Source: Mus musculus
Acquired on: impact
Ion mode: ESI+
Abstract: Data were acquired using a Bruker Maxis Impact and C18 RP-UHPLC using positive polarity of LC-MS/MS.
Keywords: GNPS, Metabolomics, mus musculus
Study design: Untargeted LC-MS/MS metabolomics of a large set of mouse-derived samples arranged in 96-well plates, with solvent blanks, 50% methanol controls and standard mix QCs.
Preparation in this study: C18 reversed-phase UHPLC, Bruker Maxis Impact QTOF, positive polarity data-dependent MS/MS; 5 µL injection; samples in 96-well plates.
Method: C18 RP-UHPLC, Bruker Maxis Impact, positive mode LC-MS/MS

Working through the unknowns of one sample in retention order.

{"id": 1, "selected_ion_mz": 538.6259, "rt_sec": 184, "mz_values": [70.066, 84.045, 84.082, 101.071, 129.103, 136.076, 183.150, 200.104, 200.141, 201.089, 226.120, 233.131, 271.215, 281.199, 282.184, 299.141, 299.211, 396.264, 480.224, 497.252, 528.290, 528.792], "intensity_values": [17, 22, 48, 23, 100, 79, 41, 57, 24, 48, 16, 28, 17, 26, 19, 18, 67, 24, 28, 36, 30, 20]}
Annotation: Small ions: 101.071 C4H9N2O+, 84.082 C5H10N+, 84.045 C4H6NO+, 70.066 C4H8N+. Commonly read as 84.082 (lysine or pipecolate immonium), 84.045 (glutamate or glutamine fragment), 70.066 (proline immonium), though other structures fit. No formula scored well. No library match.

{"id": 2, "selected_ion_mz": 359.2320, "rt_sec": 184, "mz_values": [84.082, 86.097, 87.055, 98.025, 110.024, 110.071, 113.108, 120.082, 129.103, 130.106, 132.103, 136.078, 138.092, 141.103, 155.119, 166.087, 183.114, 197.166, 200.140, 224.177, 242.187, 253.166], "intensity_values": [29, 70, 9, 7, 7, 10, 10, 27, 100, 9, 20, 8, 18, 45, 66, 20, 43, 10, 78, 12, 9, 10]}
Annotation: Small ions: 141.103 C7H13N2O+, 132.103 C6H14NO2+, 110.024 C5H4NO2+, 87.055 C3H7N2O+, 86.097 C5H12N+, 84.082 C5H10N+. Commonly read as 84.082 (lysine or pipecolate immonium), though other structures fit. No formula scored well. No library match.

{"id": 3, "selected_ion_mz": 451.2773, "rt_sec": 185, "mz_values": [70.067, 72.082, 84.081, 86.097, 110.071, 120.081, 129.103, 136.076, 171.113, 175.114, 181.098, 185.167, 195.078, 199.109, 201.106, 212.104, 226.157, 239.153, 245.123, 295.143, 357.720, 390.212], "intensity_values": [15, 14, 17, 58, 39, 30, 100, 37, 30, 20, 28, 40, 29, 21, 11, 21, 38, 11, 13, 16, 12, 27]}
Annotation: Small ions: 86.097 C5H12N+, 84.081 C5H10N+, 72.082 C4H10N+. Commonly read as 86.097 (leucine or isoleucine immonium), 84.081 (lysine or pipecolate immonium), though other structures fit. No formula scored well. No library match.
